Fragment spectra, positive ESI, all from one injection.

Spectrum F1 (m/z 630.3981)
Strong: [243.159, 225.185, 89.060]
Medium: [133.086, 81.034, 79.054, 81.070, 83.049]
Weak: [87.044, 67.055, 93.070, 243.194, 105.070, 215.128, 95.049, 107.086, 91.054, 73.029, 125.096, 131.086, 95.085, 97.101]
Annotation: Low-mass fragments fit 131.086 C10H11+, 125.096 C8H13O+, 107.086 C8H11+, 105.070 C8H9+, 97.101 C7H13+, 95.085 C7H11+, 95.049 C6H7O+, 93.070 C7H9+, 91.054 C7H7+, 89.060 C4H9O2+, 87.044 C4H7O2+, 83.049 C5H7O+, 81.070 C6H9+, 81.034 C5H5O+, 79.054 C6H7+, 73.029 C3H5O2+, 67.055 C5H7+. Possible markers: 89.060 (polyethylene glycol unit). Tentative formulas, best first: C36H56NO8+ (score 0.34, explains 96%). Retention 5.0 min.

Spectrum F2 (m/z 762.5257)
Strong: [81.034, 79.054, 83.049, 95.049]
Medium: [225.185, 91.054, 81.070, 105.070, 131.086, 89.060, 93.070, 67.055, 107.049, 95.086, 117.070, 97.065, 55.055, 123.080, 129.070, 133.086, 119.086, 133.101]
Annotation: Low-mass fragments fit 131.086 C10H11+, 129.070 C10H9+, 123.080 C8H11O+, 119.086 C9H11+, 117.070 C9H9+, 107.049 C7H7O+, 105.070 C8H9+, 97.065 C6H9O+, 95.086 C7H11+, 95.049 C6H7O+, 93.070 C7H9+, 91.054 C7H7+, 89.060 C4H9O2+, 83.049 C5H7O+, 81.070 C6H9+, 81.034 C5H5O+, 79.054 C6H7+, 67.055 C5H7+, 55.055 C4H7+. Possible markers: 91.054 (benzyl or tropylium), 89.060 (polyethylene glycol unit). Retention 5.0 min.

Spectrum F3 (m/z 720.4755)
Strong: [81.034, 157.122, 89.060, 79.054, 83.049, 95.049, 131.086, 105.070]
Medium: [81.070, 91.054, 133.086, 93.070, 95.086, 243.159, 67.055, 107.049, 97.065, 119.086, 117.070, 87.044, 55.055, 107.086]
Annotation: Low-mass fragments fit 157.122 C9H17O2+, 131.086 C10H11+, 119.086 C9H11+, 117.070 C9H9+, 107.086 C8H11+, 107.049 C7H7O+, 105.070 C8H9+, 97.065 C6H9O+, 95.086 C7H11+, 95.049 C6H7O+, 93.070 C7H9+, 91.054 C7H7+, 89.060 C4H9O2+, 87.044 C4H7O2+, 83.049 C5H7O+, 81.070 C6H9+, 81.034 C5H5O+, 79.054 C6H7+, 67.055 C5H7+, 55.055 C4H7+. Possible markers: 91.054 (benzyl or tropylium), 89.060 (polyethylene glycol unit). Retention 5.0 min.

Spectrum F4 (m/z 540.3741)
Strong: [241.180 [C14H25O3+], 89.060 [C4H9O2+]]
Medium: [133.086, 81.070 [C6H9+], 79.054 [C6H7+], 93.070 [C7H9+], 87.044 [C4H7O2+], 73.029 [C3H5O2+], 131.086 [C10H11+], 83.049 [C5H7O+], 81.034 [C5H5O+], 95.086 [C7H11+], 119.086 [C9H11+], 145.101 [C11H13+], 85.065 [C5H9O+], 91.054 [C7H7+], 133.102, 117.070 [C9H9+], 67.055 [C5H7+], 105.070 [C8H9+]]
Weak: [107.086 [C8H11+], 71.050 [C4H7O+]]
Annotation: C26H54NO10+; most likely C26H50O10 as [M+NH4]+. No structure assigned. This scan alone may not settle the call. Confidence 0.90. Retention 5.0 min.

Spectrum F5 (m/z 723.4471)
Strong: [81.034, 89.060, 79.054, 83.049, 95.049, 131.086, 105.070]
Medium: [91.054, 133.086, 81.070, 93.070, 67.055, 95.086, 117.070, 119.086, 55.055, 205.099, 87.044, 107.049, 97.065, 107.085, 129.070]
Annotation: Tentative formulas, best first: C43H63O9+ (score 0.58, explains 96%). The first would be C43H62O9 as [M+H]+. Assuming C43H63O9+: peaks explained: 131.086 C10H11+, 129.070 C10H9+, 119.086 C9H11+, 117.070 C9H9+, 107.085 C8H11+, 107.049 C7H7O+, 105.070 C8H9+, 97.065 C6H9O+, 95.086 C7H11+, 95.049 C6H7O+, 93.070 C7H9+, 91.054 C7H7+, 87.044 C4H7O2+, 83.049 C5H7O+, 81.070 C6H9+, 81.034 C5H5O+, 79.054 C6H7+, 67.055 C5H7+, 55.055 C4H7+. Retention 5.1 min.

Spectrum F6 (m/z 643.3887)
Strong: [171.138 [C10H19O2+]]
Medium: [103.039 [C4H7O3+], 89.060 [C4H9O2+]]
Weak: [133.086, 172.141, 57.070 [C4H9+], 87.044 [C4H7O2+]]
Annotation: [M+H]+ of C30H58O14; a weak lead is CCCCCCCC(=O)OCCOCCOCCOCCOCCOCCOCCOCCOCCOCCOCC(=O)O or something close to it. Confidence 0.51. Retention 5.4 min.
Structure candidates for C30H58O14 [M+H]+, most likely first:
CCCCCCCC(=O)OCCOCCOCCOCCOCCOCCOCCOCCOCCOCCOCC(=O)O (0.31)
CCCCC(CC)C(=O)OCCOCCOCCOCCOCCOCCOCCOCCOCCOCCOCC(=O)O (0.12)
none of these (0.57)

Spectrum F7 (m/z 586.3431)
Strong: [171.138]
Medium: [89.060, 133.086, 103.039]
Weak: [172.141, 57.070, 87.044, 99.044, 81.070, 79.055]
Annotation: Tentative formulas, best first: C26H52NO13+ (score 0.63, explains 94%). The first would be C26H48O13 as [M+NH4]+. Assuming C26H52NO13+: assigned ions: 171.138 C10H19O2+, 103.039 C4H7O3+, 99.044 C5H7O2+, 89.060 C4H9O2+, 87.044 C4H7O2+, 81.070 C6H9+, 79.055 C6H7+, 57.070 C4H9+. Retention 5.4 min.

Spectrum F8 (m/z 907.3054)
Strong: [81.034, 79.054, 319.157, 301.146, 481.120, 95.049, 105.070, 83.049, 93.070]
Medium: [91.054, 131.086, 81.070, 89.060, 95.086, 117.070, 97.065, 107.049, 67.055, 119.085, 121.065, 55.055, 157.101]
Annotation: Low-mass fragments fit 157.101 C12H13+, 131.086 C10H11+, 121.065 C8H9O+, 119.085 C9H11+, 117.070 C9H9+, 107.049 C7H7O+, 105.070 C8H9+, 97.065 C6H9O+, 95.086 C7H11+, 95.049 C6H7O+, 93.070 C7H9+, 91.054 C7H7+, 89.060 C4H9O2+, 83.049 C5H7O+, 81.070 C6H9+, 81.034 C5H5O+, 79.054 C6H7+, 67.055 C5H7+, 55.055 C4H7+. Possible markers: 91.054 (benzyl or tropylium), 89.060 (polyethylene glycol unit). Retention 5.5 min.

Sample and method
Organism or sample type: Homo sapiens
Instrument: Q Exactive
Method: C18 RP-UHPLC Q Exactive positive
Material: feces
Swab type: S1
Extract: 50% ethanol
Project: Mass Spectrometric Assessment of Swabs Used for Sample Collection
Tags: Swab, metabolomics, GNPS, feces
Repository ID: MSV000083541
